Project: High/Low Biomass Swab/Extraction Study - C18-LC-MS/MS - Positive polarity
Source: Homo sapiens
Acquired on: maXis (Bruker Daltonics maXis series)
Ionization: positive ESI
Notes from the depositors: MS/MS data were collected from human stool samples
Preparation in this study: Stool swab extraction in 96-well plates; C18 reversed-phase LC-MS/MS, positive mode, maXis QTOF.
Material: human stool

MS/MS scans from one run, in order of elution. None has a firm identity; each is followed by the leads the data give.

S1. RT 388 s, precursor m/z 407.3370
85.104 81
89.060 163
90.063 70
99.116 68 C7H15+
113.133 106 C8H17+
133.085 617
134.089 90
151.098 76 C6H15O4+
177.114 193
195.126 68
213.222 79 C14H29O+
239.150 572 C10H23O6+
240.155 143
407.337 999 C22H47O6+ precursor
Annotation: [M+H]+ of C22H46O6; a weak lead is Laureth-5, CCCCCCCCCCCCOCCOCCOCCOCCOCCO or something close to it. Class: Organooxygen compounds.
Chance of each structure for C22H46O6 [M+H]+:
- Laureth-5, CCCCCCCCCCCCOCCOCCOCCOCCOCCO: 0.63
- CCCCCCCCCC(C)COCCOCCOCCOCCOCCO: 0.04
- CCCCCCCC(C)CCCOCCOCCOCCOCCOCCO: 0.03
- CCCCCCCCC(C)CCOCCOCCOCCOCCOCCO: 0.03
- CCCCCCC(C)CCCCOCCOCCOCCOCCOCCO: 0.03
- something else: 0.24

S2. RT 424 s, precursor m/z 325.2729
95.086 128 C7H11+
109.102 145 C8H13+
121.105 132
123.116 114 C9H15+
149.131 116 C11H17+
165.166 95
181.121 87 C11H17O2+
187.152 92
193.154 121
289.253 88 C20H33O+
291.268 100
307.264 889 C20H35O2+
308.265 282
325.272 999 C20H37O3+ precursor
Annotation: Tentative composition C20H37O3+.

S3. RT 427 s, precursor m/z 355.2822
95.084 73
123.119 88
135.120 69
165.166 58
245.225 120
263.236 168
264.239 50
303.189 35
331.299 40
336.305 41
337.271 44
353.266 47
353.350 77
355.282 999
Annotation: A weak lead: MG 18:2, C21H38O4, [M+H]+.

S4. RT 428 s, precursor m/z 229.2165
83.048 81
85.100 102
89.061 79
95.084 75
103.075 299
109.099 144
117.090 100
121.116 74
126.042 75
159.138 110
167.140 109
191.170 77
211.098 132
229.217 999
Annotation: Tentative composition C14H29O2+.

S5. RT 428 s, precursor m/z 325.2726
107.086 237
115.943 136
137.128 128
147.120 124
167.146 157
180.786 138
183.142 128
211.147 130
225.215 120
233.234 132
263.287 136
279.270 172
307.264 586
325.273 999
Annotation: Tentative composition C20H37O3+.

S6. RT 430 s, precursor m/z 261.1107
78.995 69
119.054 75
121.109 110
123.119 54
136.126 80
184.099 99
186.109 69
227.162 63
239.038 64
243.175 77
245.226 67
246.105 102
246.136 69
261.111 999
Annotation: Tentative composition C13H18NaO4+. This ion alone may not settle the call.

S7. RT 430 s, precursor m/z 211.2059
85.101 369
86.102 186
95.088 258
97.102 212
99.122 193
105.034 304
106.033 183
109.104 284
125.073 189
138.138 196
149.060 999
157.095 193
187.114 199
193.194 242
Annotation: Tentative composition C14H27O+. Much of the strong signal is not assigned to this ion.

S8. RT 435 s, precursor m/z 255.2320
81.071 399 C6H9+
85.102 380 C6H13+
135.118 396 C10H15+
137.133 319 C10H17+
139.110 350 C9H15O+
153.128 484 C10H17O+
163.149 429
167.140 473
172.098 435
195.172 567
219.211 999 C16H27+
237.221 746 C16H29O+
238.229 319
255.234 977 C16H31O2+ precursor
Annotation: Likely the lipid FA 16:1 (C16H30O2, [M+H]+).

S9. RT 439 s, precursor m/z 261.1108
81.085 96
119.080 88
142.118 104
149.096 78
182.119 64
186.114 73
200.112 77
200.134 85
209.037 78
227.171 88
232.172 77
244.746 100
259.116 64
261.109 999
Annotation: Tentative composition C13H18NaO4+. This ion alone may not settle the call.

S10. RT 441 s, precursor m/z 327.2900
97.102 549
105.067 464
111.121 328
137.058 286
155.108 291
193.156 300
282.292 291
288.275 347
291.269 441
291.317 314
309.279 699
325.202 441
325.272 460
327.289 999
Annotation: Tentative composition C20H39O3+. Much of the strong signal is not assigned to this ion.

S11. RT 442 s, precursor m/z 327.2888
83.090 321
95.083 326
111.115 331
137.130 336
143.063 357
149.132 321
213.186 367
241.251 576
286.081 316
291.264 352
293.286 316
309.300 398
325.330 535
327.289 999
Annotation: Tentative composition C20H39O3+. A better scan would help confirm this. Much of the strong signal is not assigned to this ion.

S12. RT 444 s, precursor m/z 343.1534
90.055 75
93.068 74
105.034 459 C7H5O+
107.086 105 C8H11+
115.118 110
139.113 96 C9H15O+
149.131 77 C11H17+
163.076 999 C10H11O2+
164.073 137
164.090 80
199.162 75
327.284 77
338.193 75
341.260 96
Annotation: Likely Di(propylene glycol) dibenzoate, CC(COCC(C)OC(=O)c1ccccc1)OC(=O)c1ccccc1 or a close isomer (C20H22O5, [M+H]+). Class: Benzene and substituted derivatives.
Chance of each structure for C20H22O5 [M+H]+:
- Di(propylene glycol) dibenzoate, CC(COCC(C)OC(=O)c1ccccc1)OC(=O)c1ccccc1: 0.43
- 3-(3-benzoyloxypropoxy)propyl benzoate, O=C(OCCCOCCCOC(=O)c1ccccc1)c1ccccc1: 0.09
- 2-(2-benzoyloxypropoxy)propyl benzoate, CC(COC(=O)c1ccccc1)OCC(C)OC(=O)c1ccccc1: 0.07
- something else: 0.41

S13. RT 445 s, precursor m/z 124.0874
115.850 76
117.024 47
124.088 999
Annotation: Tentative composition C6H10N3+. A better scan would help confirm this.

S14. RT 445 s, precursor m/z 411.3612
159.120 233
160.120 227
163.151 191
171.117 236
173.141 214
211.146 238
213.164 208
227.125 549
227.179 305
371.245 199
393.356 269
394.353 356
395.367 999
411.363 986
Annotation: Low-mass fragments fit 171.117 C13H15+. No confident formula. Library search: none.

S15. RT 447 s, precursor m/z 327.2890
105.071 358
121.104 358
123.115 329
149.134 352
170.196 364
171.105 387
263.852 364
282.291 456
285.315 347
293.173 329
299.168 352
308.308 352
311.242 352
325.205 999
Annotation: Tentative composition C20H39O3+. A better scan would help confirm this. Much of the strong signal is not assigned to this ion.

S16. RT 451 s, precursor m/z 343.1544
105.033 217 C7H5O+
118.031 84
135.115 82 C10H15+
149.135 81
161.131 92
163.075 999 C10H11O2+
164.079 88
179.151 84
270.282 84
324.308 98
333.196 81
340.091 81
341.267 93
341.297 158
Annotation: Likely Di(propylene glycol) dibenzoate, CC(COCC(C)OC(=O)c1ccccc1)OC(=O)c1ccccc1 or a close isomer (C20H22O5, [M+H]+).
Chance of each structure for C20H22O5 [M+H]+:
- Di(propylene glycol) dibenzoate, CC(COCC(C)OC(=O)c1ccccc1)OC(=O)c1ccccc1: 0.43
- 2-(2-benzoyloxypropoxy)propyl benzoate, CC(COC(=O)c1ccccc1)OCC(C)OC(=O)c1ccccc1: 0.06
- 3-(3-benzoyloxypropoxy)propyl benzoate, O=C(OCCCOCCCOC(=O)c1ccccc1)c1ccccc1: 0.05
- something else: 0.46

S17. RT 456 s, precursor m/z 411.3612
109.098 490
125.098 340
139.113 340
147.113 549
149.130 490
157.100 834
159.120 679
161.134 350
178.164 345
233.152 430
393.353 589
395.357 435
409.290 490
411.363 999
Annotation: Tentative composition C29H47O+. Much of the strong signal is not assigned to this ion.

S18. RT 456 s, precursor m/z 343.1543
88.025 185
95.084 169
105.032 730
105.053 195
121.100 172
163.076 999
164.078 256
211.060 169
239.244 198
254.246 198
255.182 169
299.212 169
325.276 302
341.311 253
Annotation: C20H23O5+; most likely C20H22O5 as [M+H]+. No structure assigned. Much of the strong signal is not assigned to this ion.

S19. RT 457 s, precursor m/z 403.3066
125.066 90
132.933 101
133.102 80 C10H13+
159.118 194 C12H15+
171.138 999 C10H19O2+
172.142 298
172.179 109
203.179 84 C15H23+
207.136 78 C13H19O2+
265.052 92
275.280 125
285.063 86
303.236 103
385.349 211
Annotation: Tentative composition C22H43O6+.
Chance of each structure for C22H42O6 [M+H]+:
- Triethylene glycol bis(2-ethylhexanoate), CCCCC(CC)C(=O)OCCOCCOCCOC(=O)C(CC)CCCC: 0.13
- something else: 0.87

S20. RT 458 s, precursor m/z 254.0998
87.045 108 C4H7O2+
88.048 100
107.084 102
121.089 100
125.096 100 C8H13O+
139.109 104 C7H16NaO+
158.081 115 C7H12NO3+
172.097 459 C8H14NO3+
173.100 115
186.112 102
194.080 134
239.145 127
252.152 129
254.101 999 C10H17NNaO5+ precursor
Annotation: C10H17NNaO5+; most likely C10H17NO5 as [M+Na]+. No structure assigned. Class: Carboxylic acids and derivatives. A better scan would help confirm this.
Chance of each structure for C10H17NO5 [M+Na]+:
- 2-[acetyl(2-acetyloxyethyl)amino]ethyl acetate, CC(=O)OCCN(CCOC(C)=O)C(C)=O: 0.34
- (2-acetamido-3-acetyloxybutyl) acetate, CC(=O)NC(COC(C)=O)C(C)OC(C)=O: 0.03
- something else: 0.63

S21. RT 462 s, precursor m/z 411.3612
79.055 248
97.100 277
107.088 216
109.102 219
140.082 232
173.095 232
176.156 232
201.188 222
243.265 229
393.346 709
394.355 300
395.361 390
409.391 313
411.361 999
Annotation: Low-mass fragments fit 109.102 C8H13+, 97.100 C7H13+, 79.055 C6H7+. No confident formula. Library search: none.

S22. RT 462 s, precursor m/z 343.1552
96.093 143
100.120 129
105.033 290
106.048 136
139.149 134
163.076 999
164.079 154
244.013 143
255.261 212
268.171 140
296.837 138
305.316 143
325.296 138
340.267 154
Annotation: Tentative composition C20H23O5+. Much of the strong signal is not assigned to this ion.

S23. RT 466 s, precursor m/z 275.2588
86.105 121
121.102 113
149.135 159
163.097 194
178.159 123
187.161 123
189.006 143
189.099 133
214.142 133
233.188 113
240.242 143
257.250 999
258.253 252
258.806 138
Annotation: Tentative composition C16H35O3+. Much of the strong signal is not assigned to this ion.

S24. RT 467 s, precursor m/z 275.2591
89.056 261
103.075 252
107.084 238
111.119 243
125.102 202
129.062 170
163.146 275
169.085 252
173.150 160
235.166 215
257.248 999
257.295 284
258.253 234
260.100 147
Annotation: Tentative composition C16H35O3+. This ion alone may not settle the call.

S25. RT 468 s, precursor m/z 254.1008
87.056 97
137.053 102
141.131 97
172.097 999 C8H14NO3+
173.102 97
186.112 112 C9H16NO3+
189.140 132
194.076 140
195.131 106
202.085 102
213.218 87
237.219 95
239.149 95
254.101 710 C10H17NNaO5+ precursor
Annotation: C10H17NNaO5+; most likely C10H17NO5 as [M+Na]+. No structure assigned. Class: Carboxylic acids and derivatives. A better scan would help confirm this.
Chance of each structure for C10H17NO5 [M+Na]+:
- 2-[acetyl(2-acetyloxyethyl)amino]ethyl acetate, CC(=O)OCCN(CCOC(C)=O)C(C)=O: 0.34
- (2-acetamido-3-acetyloxybutyl) acetate, CC(=O)NC(COC(C)=O)C(C)OC(C)=O: 0.03
- something else: 0.63

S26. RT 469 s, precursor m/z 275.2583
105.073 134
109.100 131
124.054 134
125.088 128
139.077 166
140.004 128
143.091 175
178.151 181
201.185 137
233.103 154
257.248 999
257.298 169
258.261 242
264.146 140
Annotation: Tentative composition C16H35O3+.

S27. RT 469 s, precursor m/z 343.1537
105.033 417 C7H5O+
106.036 107
125.095 117 C8H13O+
127.082 111
133.091 124
159.113 134
163.076 999 C10H11O2+
205.950 122
239.233 158
253.258 119
283.262 107
305.316 109
325.328 119
341.273 166
Annotation: Likely Di(propylene glycol) dibenzoate, CC(COCC(C)OC(=O)c1ccccc1)OC(=O)c1ccccc1 or a close isomer (C20H22O5, [M+H]+). Class: Benzene and substituted derivatives.
Chance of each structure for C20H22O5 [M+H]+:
- Di(propylene glycol) dibenzoate, CC(COCC(C)OC(=O)c1ccccc1)OC(=O)c1ccccc1: 0.43
- 3-(3-benzoyloxypropoxy)propyl benzoate, O=C(OCCCOCCCOC(=O)c1ccccc1)c1ccccc1: 0.06
- 2-(2-benzoyloxypropoxy)propyl benzoate, CC(COC(=O)c1ccccc1)OCC(C)OC(=O)c1ccccc1: 0.06
- something else: 0.45

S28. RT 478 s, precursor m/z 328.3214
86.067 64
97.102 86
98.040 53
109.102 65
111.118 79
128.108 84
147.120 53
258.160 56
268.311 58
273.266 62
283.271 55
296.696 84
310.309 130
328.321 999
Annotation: The ion is C20H42NO2+.

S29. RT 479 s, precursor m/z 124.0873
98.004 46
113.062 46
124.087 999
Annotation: The ion is C6H10N3+. A better scan would help confirm this.
